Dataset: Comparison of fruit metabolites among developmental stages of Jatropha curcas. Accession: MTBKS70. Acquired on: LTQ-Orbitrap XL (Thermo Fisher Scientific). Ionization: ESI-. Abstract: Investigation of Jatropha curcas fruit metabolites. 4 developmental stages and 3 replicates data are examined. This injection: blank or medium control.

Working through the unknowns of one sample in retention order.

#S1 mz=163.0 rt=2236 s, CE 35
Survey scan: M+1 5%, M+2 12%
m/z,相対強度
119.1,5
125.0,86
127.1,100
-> Tentative composition C6H3Cl2O-. What was isolated is the M+2 isotope of that ion.

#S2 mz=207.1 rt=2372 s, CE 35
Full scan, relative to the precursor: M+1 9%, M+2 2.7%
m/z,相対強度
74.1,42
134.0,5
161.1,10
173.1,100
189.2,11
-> Tentative composition C10H11N2OS-. May be an in-source fragment.

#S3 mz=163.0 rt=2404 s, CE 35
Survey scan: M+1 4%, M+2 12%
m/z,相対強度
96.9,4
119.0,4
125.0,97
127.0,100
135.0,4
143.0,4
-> Reads as inorganic or metal-containing ion. Estimated probability 0.65.

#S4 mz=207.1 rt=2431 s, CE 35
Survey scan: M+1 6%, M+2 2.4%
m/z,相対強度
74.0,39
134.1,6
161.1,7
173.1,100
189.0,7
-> Tentative composition C10H11N2OS-. May be an in-source fragment.

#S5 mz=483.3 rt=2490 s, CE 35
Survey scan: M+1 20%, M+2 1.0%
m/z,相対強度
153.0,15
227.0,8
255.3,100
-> The ion is C22H44O9P-. A better scan would help confirm this.

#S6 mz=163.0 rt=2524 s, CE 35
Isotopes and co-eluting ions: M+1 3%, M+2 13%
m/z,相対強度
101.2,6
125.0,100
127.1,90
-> Tentative composition C6H3Cl2O-. What was isolated is the M+2 isotope of that ion.
